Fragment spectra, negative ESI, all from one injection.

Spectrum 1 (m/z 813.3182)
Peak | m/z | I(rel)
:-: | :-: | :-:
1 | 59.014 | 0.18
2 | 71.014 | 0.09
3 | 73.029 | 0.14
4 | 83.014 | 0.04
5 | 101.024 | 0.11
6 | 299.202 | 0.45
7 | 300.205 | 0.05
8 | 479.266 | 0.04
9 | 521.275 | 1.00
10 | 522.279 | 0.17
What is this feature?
Ion formula probably C38H53O19-. Collision energy 27.5.

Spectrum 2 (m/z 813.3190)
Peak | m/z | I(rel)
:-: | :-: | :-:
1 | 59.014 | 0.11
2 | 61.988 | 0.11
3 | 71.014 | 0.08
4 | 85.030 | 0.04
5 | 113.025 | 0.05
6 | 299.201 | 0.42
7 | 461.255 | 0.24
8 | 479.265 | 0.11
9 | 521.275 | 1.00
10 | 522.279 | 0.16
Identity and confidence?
Ion formula probably C38H53O19-. Collision energy 27.5.

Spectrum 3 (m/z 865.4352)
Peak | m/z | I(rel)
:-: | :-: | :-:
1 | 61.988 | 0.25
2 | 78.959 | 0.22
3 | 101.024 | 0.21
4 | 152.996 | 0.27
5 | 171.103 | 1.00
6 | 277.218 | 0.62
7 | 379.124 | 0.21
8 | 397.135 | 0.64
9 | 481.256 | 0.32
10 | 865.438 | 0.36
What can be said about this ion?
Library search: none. Formula: undetermined. Low-mass fragments fit 101.024 C4H5O3-. Collision energy 27.5.

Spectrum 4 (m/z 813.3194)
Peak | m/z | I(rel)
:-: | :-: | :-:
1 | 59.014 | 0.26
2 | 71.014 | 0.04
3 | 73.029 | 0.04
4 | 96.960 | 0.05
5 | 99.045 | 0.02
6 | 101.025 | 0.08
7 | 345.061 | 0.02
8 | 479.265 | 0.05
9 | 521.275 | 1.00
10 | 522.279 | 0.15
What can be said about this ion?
Ion formula probably C38H53O19-. Collision energy 27.5.

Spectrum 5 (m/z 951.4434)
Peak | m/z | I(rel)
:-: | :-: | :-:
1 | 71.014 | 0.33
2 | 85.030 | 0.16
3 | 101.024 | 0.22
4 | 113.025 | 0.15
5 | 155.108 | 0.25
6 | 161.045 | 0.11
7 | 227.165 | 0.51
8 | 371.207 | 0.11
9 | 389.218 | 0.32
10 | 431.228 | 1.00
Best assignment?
Composition C44H71O22-; not identified further. Confidence 0.93. Collision energy 27.5.
Assigned peaks: 389.218 = C19H33O8-; 227.165 = C13H23O3-; 161.045 = C6H9O5-; 155.108 = C9H15O2-; 113.025 = C5H5O3-; 101.024 = C4H5O3-; 85.030 = C4H5O2-; 71.014 = C3H3O2-

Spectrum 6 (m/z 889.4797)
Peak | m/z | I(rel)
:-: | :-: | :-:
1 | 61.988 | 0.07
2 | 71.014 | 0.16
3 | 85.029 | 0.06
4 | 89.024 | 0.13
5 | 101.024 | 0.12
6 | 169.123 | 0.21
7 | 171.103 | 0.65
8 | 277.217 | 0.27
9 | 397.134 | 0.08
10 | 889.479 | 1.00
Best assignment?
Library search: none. Formula: undetermined. Low-mass fragments fit 101.024 C4H5O3-, 89.024 C3H5O3-, 85.029 C4H5O2-, 71.014 C3H3O2-. Possible markers: 89.024 (lactate). Collision energy 27.5.

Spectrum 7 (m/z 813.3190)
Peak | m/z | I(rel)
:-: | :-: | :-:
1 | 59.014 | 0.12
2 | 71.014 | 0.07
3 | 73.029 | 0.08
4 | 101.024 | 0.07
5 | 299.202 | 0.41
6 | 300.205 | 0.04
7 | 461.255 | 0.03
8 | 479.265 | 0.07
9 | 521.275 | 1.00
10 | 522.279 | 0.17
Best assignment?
Ion formula probably C38H53O19-. Collision energy 27.5.

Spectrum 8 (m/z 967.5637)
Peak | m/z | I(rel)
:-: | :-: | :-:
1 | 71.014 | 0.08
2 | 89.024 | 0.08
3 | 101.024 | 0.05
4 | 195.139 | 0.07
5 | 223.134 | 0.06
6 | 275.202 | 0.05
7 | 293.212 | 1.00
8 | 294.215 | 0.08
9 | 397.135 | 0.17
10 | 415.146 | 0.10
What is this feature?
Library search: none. Formula: undetermined. Low-mass fragments fit 101.024 C4H5O3-, 89.024 C3H5O3-, 71.014 C3H3O2-. Collision energy 27.5.

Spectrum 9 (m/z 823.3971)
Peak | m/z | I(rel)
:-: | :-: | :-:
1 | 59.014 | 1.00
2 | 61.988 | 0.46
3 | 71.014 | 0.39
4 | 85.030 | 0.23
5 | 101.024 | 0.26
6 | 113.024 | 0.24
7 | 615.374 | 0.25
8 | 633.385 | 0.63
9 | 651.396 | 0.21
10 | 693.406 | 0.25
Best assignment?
Ion formula probably C38H63O19-. Confidence 0.56. Collision energy 27.5.
Assigned peaks: 113.024 = C5H5O3-; 101.024 = C4H5O3-; 85.030 = C4H5O2-; 71.014 = C3H3O2-; 59.014 = C2H3O2-

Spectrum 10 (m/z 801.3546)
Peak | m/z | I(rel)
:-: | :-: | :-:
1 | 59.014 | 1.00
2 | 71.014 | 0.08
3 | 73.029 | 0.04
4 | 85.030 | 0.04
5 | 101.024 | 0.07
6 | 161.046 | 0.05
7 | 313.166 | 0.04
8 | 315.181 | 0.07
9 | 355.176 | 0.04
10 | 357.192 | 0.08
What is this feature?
Ion formula probably C38H57O18-. Confidence 0.58. Collision energy 27.5.
Assigned peaks: 161.046 = C6H9O5-; 101.024 = C4H5O3-; 71.014 = C3H3O2-; 59.014 = C2H3O2-

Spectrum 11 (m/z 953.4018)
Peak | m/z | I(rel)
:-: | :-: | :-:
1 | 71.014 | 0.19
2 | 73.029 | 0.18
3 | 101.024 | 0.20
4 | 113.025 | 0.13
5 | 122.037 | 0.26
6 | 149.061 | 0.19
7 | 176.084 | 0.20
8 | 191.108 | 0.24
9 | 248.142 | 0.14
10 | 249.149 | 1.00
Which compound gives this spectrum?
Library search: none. Formula: undetermined. Low-mass fragments fit 113.025 C5H5O3-, 101.024 C4H5O3-, 73.029 C3H5O2-, 71.014 C3H3O2-. Collision energy 27.5.

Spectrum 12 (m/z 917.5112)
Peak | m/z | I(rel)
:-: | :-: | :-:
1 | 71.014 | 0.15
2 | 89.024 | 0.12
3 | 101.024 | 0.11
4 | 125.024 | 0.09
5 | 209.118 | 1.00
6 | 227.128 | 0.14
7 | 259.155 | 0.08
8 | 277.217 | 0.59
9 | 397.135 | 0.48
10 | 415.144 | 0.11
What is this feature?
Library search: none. Formula: undetermined. Low-mass fragments fit 125.024 C6H5O3-, 101.024 C4H5O3-, 89.024 C3H5O3-, 71.014 C3H3O2-. Collision energy 27.5.

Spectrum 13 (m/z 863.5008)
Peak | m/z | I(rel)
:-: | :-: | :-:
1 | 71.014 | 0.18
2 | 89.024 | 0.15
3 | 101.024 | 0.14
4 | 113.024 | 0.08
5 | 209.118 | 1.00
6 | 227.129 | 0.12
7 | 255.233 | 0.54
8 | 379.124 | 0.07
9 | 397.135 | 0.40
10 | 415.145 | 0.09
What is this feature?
Ion formula probably C43H75O17-. Confidence 0.62. Collision energy 27.5.
Assigned peaks: 227.129 = C12H19O4-; 209.118 = C12H17O3-; 113.024 = C5H5O3-; 101.024 = C4H5O3-; 89.024 = C3H5O3-; 71.014 = C3H3O2-

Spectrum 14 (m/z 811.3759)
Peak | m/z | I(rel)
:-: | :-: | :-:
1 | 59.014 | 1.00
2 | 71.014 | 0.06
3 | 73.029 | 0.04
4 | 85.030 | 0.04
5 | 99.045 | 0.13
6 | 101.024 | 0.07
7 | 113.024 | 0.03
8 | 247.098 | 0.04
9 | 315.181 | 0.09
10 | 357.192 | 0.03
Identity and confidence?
Ion formula probably C40H59O17-. Confidence 0.80. Collision energy 27.5.
Assigned peaks: 101.024 = C4H5O3-; 99.045 = C5H7O2-; 71.014 = C3H3O2-; 59.014 = C2H3O2-

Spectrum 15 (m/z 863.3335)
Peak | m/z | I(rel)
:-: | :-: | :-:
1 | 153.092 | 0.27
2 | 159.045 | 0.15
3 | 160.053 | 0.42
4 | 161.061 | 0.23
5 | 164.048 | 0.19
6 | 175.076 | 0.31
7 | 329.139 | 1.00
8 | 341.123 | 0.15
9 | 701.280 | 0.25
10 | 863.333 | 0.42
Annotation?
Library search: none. Formula: undetermined. Collision energy 27.5.

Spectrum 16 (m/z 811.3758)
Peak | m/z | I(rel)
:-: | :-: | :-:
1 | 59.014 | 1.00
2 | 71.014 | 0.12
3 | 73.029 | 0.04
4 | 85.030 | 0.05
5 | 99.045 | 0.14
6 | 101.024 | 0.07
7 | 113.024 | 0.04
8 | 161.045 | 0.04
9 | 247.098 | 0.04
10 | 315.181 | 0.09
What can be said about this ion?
Ion formula probably C40H59O17-. Confidence 0.80. Collision energy 27.5.
Assigned peaks: 113.024 = C5H5O3-; 101.024 = C4H5O3-; 99.045 = C5H7O2-; 85.030 = C4H5O2-; 71.014 = C3H3O2-; 59.014 = C2H3O2-

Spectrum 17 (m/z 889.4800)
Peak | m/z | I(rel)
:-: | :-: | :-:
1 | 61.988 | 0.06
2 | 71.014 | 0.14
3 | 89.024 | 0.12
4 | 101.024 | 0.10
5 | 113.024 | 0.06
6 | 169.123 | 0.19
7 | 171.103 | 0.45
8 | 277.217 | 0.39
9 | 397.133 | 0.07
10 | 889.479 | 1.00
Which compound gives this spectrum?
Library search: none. Formula: undetermined. Low-mass fragments fit 113.024 C5H5O3-, 101.024 C4H5O3-, 89.024 C3H5O3-, 71.014 C3H3O2-. Possible markers: 89.024 (lactate). Collision energy 27.5.

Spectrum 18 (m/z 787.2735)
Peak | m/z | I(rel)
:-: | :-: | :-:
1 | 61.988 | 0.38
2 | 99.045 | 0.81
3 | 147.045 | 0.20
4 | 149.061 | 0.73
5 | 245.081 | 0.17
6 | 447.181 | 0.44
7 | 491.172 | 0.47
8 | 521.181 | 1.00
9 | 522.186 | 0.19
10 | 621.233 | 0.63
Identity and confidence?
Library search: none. Formula: undetermined. Low-mass fragments fit 99.045 C5H7O2-. Collision energy 27.5.

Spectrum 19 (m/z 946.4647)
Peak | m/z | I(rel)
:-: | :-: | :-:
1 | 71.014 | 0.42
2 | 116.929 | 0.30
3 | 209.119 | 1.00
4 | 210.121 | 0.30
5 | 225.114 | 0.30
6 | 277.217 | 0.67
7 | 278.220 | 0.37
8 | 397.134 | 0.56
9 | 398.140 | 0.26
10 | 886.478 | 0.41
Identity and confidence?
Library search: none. Formula: undetermined. Low-mass fragments fit 71.014 C3H3O2-. Collision energy 27.5.

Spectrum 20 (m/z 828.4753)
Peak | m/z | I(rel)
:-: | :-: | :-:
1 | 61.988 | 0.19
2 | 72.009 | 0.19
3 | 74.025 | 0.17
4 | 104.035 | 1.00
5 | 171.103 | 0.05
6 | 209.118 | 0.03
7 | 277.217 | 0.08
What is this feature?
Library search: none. Formula: undetermined. Low-mass fragments fit 104.035 C3H6NO3-, 74.025 C2H4NO2-, 72.009 C2H2NO2-. Possible markers: 74.025 (glycinate). Collision energy 27.5.

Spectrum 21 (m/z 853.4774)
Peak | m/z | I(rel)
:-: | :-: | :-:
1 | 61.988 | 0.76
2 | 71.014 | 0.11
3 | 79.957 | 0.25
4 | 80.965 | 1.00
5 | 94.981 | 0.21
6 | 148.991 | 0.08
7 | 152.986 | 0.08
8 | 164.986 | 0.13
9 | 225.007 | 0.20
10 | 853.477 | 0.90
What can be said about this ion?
Ion formula probably C45H73O13S-. Confidence 0.64. Collision energy 27.5.
Assigned peaks: 853.477 = C45H73O13S- precursor; 225.007 = C6H9O7S-; 164.986 = C4H5O5S-; 152.986 = C3H5O5S-; 148.991 = C4H5O4S-; 94.981 = CH3O3S-; 80.965 = HO3S-; 71.014 = C3H3O2-

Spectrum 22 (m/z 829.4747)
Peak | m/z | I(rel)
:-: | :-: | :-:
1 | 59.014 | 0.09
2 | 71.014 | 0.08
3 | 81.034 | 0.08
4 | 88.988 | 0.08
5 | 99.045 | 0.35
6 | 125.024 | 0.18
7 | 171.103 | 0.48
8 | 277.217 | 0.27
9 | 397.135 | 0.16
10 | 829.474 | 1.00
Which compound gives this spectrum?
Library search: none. Formula: undetermined. Low-mass fragments fit 125.024 C6H5O3-, 99.045 C5H7O2-, 81.034 C5H5O-, 71.014 C3H3O2-, 59.014 C2H3O2-. Collision energy 27.5.

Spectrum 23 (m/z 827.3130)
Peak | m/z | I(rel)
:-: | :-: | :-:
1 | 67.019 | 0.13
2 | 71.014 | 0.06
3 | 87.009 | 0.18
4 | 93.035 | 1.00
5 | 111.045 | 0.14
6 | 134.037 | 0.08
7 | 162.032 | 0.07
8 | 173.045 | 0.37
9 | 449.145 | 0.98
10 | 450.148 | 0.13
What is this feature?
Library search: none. Formula: undetermined. Low-mass fragments fit 111.045 C6H7O2-, 93.035 C6H5O-, 87.009 C3H3O3-, 71.014 C3H3O2-, 67.019 C4H3O-. Possible markers: 93.035 (phenolate). Collision energy 27.5.

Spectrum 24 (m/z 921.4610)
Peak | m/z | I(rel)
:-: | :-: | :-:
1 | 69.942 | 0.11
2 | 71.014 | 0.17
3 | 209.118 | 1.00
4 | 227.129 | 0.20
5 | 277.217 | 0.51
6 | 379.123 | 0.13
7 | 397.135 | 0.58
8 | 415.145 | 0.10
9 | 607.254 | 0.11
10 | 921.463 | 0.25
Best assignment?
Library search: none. Formula: undetermined. Low-mass fragments fit 71.014 C3H3O2-. Collision energy 27.5.

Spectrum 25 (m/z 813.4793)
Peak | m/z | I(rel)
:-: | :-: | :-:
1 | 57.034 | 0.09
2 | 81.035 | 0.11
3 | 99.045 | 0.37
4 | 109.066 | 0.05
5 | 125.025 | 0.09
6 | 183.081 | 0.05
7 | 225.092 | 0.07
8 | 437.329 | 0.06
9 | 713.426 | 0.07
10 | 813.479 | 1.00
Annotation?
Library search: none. Formula: undetermined. Low-mass fragments fit 125.025 C6H5O3-, 109.066 C7H9O-, 99.045 C5H7O2-, 81.035 C5H5O-, 57.034 C3H5O-. Collision energy 27.5.

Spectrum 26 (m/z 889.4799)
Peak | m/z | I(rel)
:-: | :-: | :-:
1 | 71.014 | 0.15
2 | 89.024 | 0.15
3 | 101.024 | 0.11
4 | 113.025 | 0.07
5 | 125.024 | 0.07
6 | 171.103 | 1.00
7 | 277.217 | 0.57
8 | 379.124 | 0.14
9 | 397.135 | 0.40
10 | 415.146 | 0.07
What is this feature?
Ion formula probably C44H73O18-. Confidence 0.64. Collision energy 27.5.
Assigned peaks: 415.146 = C15H27O13-; 171.103 = C9H15O3-; 125.024 = C6H5O3-; 113.025 = C5H5O3-; 101.024 = C4H5O3-; 89.024 = C3H5O3-; 71.014 = C3H3O2-

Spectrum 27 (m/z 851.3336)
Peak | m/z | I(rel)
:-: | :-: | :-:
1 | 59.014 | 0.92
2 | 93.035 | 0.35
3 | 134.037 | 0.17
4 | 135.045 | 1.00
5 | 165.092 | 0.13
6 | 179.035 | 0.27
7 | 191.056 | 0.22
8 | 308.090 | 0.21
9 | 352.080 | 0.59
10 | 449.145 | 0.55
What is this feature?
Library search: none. Formula: undetermined. Low-mass fragments fit 93.035 C6H5O-, 59.014 C2H3O2-. Possible markers: 93.035 (phenolate). Collision energy 27.5.

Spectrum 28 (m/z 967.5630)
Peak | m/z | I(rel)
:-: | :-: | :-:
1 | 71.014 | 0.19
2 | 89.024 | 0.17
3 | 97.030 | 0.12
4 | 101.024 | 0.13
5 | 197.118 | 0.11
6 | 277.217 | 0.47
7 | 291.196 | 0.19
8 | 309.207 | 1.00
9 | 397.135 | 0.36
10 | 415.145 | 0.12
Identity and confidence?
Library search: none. Formula: undetermined. Low-mass fragments fit 101.024 C4H5O3-, 97.030 C5H5O2-, 89.024 C3H5O3-, 71.014 C3H3O2-. Possible markers: 89.024 (lactate). Collision energy 27.5.

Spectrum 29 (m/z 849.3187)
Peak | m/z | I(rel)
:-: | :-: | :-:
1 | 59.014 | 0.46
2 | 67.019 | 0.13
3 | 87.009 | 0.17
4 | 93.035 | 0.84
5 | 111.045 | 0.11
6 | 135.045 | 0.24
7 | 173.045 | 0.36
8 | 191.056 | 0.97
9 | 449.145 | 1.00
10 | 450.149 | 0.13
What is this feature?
Ion formula probably C41H53O19-. Confidence 0.76. Collision energy 27.5.
Assigned peaks: 191.056 = C7H11O6-; 173.045 = C7H9O5-; 135.045 = C8H7O2-; 111.045 = C6H7O2-; 93.035 = C6H5O-; 87.009 = C3H3O3-; 67.019 = C4H3O-; 59.014 = C2H3O2-

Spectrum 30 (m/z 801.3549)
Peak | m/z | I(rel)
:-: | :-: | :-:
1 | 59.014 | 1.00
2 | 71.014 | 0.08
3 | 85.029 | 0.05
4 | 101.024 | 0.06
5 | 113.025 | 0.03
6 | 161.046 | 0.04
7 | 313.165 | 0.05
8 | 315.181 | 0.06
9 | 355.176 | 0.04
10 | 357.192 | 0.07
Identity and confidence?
Ion formula probably C38H57O18-. Confidence 0.58. Collision energy 27.5.
Assigned peaks: 355.176 = C18H27O7-; 315.181 = C16H27O6-; 161.046 = C6H9O5-; 101.024 = C4H5O3-; 85.029 = C4H5O2-; 71.014 = C3H3O2-; 59.014 = C2H3O2-

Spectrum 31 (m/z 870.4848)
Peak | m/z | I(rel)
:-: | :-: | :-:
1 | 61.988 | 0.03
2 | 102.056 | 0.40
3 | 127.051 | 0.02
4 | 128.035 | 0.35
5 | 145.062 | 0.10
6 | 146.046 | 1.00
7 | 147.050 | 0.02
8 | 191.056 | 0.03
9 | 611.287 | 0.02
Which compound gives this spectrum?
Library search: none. Formula: undetermined. Low-mass fragments fit 145.062 C5H9N2O3-, 128.035 C5H6NO3-, 102.056 C4H8NO2-. Collision energy 27.5.

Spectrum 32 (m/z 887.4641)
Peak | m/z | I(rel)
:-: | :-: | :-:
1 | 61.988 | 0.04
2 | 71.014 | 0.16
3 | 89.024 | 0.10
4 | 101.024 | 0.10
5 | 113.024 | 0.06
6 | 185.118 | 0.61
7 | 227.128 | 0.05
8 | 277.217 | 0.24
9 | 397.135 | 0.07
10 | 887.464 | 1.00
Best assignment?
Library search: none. Formula: undetermined. Low-mass fragments fit 113.024 C5H5O3-, 101.024 C4H5O3-, 89.024 C3H5O3-, 71.014 C3H3O2-. Possible markers: 89.024 (lactate). Collision energy 27.5.

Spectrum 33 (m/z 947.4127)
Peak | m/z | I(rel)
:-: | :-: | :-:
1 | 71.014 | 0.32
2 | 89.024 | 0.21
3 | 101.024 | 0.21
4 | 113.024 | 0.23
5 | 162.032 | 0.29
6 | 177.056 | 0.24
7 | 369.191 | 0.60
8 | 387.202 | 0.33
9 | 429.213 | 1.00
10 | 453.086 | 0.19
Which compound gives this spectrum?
Ion formula probably C44H67O22-. Confidence 0.81. Collision energy 27.5.
Assigned peaks: 387.202 = C19H31O8-; 177.056 = C10H9O3-; 162.032 = C9H6O3-•; 113.024 = C5H5O3-; 101.024 = C4H5O3-; 89.024 = C3H5O3-; 71.014 = C3H3O2-

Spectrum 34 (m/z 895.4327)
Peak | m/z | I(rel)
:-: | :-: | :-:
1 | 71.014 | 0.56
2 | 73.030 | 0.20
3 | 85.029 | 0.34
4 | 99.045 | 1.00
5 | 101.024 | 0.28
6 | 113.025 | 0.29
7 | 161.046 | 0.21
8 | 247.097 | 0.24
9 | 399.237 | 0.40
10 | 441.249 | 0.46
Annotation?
Ion formula probably C45H67O18-. Confidence 0.81. Collision energy 27.5.
Assigned peaks: 247.097 = C14H15O4-; 161.046 = C6H9O5-; 113.025 = C5H5O3-; 101.024 = C4H5O3-; 99.045 = C5H7O2-; 85.029 = C4H5O2-; 73.030 = C3H5O2-; 71.014 = C3H3O2-

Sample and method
Species named by the depositors: Helianthus annuus
Mass spectrometer: Q Exactive
Data set: Reference metabolome of Helianthus annuus, several tissues, redundant spectra removed
